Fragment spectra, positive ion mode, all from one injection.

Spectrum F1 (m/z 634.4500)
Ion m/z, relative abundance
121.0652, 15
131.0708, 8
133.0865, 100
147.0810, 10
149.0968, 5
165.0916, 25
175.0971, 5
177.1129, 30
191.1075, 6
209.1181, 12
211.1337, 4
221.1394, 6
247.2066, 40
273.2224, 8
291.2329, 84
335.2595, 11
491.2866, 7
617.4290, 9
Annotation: [M+NH4]+ of C33H60O10; best candidate, uncertain: Nonoxynol-9, CCCCCCCCCc1ccc(OCCOCCOCCOCCOCCOCCOCCOCCOCCO)cc1. Confidence 0.52. Retention 393 s.
Assigned peaks: 121.0652 C8H9O+ | 131.0708 C6H11O3+ | 133.0865 C6H13O3+ | 147.0810 C10H11O+ | 149.0968 C10H13O+ | 165.0916 C10H13O2+ | 175.0971 C8H15O4+ | 177.1129 C8H17O4+ | 191.1075 C12H15O2+ | 209.1181 C12H17O3+ | 211.1337 C12H19O3+ | 221.1394 C10H21O5+ | 247.2066 C17H27O+ | 273.2224 C19H29O+ | 291.2329 C19H31O2+ | 335.2595 C21H35O3+ | 491.2866 C24H43O10+ | 617.4290 C33H61O10+
Structure candidates for C33H60O10 [M+NH4]+, most likely first: Nonoxynol-9, CCCCCCCCCc1ccc(OCCOCCOCCOCCOCCOCCOCCOCCOCCO)cc1: 52% | CCC(C)CCC(CC)c1ccc(OCCOCCOCCOCCOCCOCCOCCOCCOCCO)cc1: 7% | CCC(C)CC(C)(CC)c1ccc(OCCOCCOCCOCCOCCOCCOCCOCCOCCO)cc1: 6% | CCCCCCC(C)(C)c1ccc(OCCOCCOCCOCCOCCOCCOCCOCCOCCO)cc1: 5% | not listed: 30%

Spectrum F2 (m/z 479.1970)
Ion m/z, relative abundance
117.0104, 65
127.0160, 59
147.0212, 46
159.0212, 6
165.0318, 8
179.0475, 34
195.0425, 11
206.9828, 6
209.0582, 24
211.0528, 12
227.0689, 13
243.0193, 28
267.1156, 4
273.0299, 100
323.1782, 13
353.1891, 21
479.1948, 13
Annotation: Ion C21H37O8P2+, likely [M+H]+ of C21H36O8P2; structure open. Confidence 0.81. Retention 394 s.
Assigned peaks: 127.0160 C2H8O4P+ | 147.0212 C5H8O3P+ | 159.0212 C6H8O3P+ | 165.0318 C5H10O4P+ | 179.0475 C6H12O4P+ | 195.0425 C6H12O5P+ | 206.9828 C2H9O7P2+ | 209.0582 C7H14O5P+ | 211.0528 C10H12O3P+ | 243.0193 C6H13O6P2+ | 267.1156 C14H20O3P+ | 273.0299 C7H15O7P2+ | 323.1782 C18H28O3P+ | 353.1891 C19H30O4P+ | 479.1948 C21H37O8P2+ (precursor)
Structure candidates for C21H36O8P2 [M+H]+, most likely first: COP(=O)(OC)OCC1(CO)COP(Oc2ccc(C(C)(C)C)cc2C(C)(C)C)OC1 (in silico): 13% | not listed: 87%

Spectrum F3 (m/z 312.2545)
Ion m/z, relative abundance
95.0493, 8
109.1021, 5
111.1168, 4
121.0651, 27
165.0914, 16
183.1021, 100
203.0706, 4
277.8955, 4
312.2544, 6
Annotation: [M+NH4]+ of C18H30O3, probably NP-40, CC(C)(C)CC(C)(C)c1ccc(OCCOCCO)cc1. Confidence 0.75. Retention 394 s.
Assigned peaks: 95.0493 C6H7O+ | 109.1021 C8H13+ | 111.1168 C8H15+ | 121.0651 C8H9O+ | 165.0914 C10H13O2+ | 183.1021 C10H15O3+ (piece *c1ccc(OCCOCCO)cc1) | 312.2544 C18H34NO3+ (precursor)
Structure candidates for C18H30O3 [M+NH4]+, most likely first: NP-40, CC(C)(C)CC(C)(C)c1ccc(OCCOCCO)cc1: 75% | not listed: 25%

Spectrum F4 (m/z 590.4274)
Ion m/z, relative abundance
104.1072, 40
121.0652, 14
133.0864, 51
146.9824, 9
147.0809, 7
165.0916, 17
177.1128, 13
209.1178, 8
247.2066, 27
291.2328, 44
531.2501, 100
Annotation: Ion formula C31H60NO9+; adduct and structure open. Confidence 0.98. Retention 396 s.
Assigned peaks: 121.0652 C8H9O+ | 147.0809 C10H11O+ | 165.0916 C10H13O2+ | 209.1178 C12H17O3+ | 247.2066 C17H27O+ | 291.2328 C19H31O2+

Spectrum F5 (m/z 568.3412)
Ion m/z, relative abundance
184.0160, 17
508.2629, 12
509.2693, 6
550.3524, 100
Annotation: Ion formula C30H51NO7P+; adduct and structure open. A better scan would help confirm this. Much of the strong signal is not assigned to this ion. Retention 402 s.

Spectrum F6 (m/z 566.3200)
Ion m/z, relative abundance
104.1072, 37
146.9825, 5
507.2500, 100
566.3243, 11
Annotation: Likely the lipid LPC 20:4 (C28H50NO7P, [M+Na]+). Confidence 0.89. Retention 402 s.
Assigned peaks: 104.1072 C5H14NO+ | 146.9825 C2H5NaO4P+ | 507.2500 C25H41NaO7P+ | 566.3243 C28H50NNaO7P+ (precursor)

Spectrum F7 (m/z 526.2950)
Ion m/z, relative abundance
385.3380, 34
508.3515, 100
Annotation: Tentative composition C27H45NO7P+. A better scan would help confirm this. Retention 404 s.

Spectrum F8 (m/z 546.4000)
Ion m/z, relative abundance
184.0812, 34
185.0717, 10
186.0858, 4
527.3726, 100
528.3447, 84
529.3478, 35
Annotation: Ion formula C29H56NO8+; adduct and structure open. A better scan would help confirm this. Much of the strong signal is not assigned to this ion. Retention 404 s.

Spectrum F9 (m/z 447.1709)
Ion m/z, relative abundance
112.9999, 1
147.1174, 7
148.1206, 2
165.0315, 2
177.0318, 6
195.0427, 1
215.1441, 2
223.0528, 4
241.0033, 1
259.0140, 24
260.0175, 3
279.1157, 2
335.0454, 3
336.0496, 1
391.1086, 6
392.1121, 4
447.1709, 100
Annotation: Neutral losses: C4H8 to 391.1086. By mass alone: 147.1174 C11H15+. No confident formula. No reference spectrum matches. Retention 406 s.

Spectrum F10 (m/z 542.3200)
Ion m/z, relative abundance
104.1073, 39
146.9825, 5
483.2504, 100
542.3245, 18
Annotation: Ion C26H50NNaO7P+, likely [M+Na]+ of C26H50NO7P; structure open. Confidence 0.96. Retention 409 s.
Assigned peaks: 104.1073 C5H14NO+ | 146.9825 C2H5NaO4P+ | 483.2504 C23H41NaO7P+ | 542.3245 C26H50NNaO7P+ (precursor)

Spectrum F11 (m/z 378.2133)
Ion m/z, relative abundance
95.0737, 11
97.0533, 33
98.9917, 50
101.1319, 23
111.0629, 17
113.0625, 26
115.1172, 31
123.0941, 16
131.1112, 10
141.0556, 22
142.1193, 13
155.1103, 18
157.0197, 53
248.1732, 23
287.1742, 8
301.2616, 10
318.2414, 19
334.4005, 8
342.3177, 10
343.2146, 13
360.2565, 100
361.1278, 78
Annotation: By mass alone: 141.0556 C7H9O3+. No confident formula. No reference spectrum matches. Retention 410 s.

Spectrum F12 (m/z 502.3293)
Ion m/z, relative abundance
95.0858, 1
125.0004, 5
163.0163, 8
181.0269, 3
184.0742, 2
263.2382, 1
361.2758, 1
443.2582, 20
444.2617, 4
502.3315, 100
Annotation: Likely the lipid LPC O-18:4 (C26H48NO6P, [M+H]+). Confidence 0.87. Retention 411 s.
Assigned peaks: 95.0858 C7H11+ | 125.0004 C2H6O4P+ | 163.0163 C5H8O4P+ | 181.0269 C5H10O5P+ | 184.0742 C5H15NO4P+ | 263.2382 C18H31O+ | 361.2758 C23H37O3+ | 443.2582 C23H40O6P+ | 502.3315 C26H49NO6P+ (precursor)

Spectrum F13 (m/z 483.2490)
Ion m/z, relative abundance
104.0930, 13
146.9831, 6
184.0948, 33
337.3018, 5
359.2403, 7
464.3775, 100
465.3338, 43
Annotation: Tentative composition C23H41NaO7P+. Another ion of the same compound would help confirm this. Much of the strong signal is not assigned to this ion. Retention 412 s.

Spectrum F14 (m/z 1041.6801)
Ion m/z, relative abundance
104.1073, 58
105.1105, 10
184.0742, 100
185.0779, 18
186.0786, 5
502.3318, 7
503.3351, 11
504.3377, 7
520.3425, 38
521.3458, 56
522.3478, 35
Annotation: Tentative composition C52H101N2O14P2+. What was isolated is the M+2 isotope of that ion. Confidence 0.75. Retention 413 s.

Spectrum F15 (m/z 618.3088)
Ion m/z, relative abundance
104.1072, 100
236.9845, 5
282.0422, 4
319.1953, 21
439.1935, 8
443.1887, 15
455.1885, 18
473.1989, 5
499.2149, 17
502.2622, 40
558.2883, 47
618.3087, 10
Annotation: Neutral losses: C2H4O2 to 558.2883. By mass alone: 104.1072 C5H14NO+. No confident formula. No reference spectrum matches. Retention 417 s.

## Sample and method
MS platform: LTQ Velos ETD
Preparation in this study: Plasma extracted with MPLEx (chloroform/methanol 2:1); lipids analysed by UPLC CSH column, ESI positive mode, Velos-ETD Orbitrap with HCD/CID fragmentation.
Run type: pooled QC
Method: LC-MS/MS lipidomics, positive mode
Study: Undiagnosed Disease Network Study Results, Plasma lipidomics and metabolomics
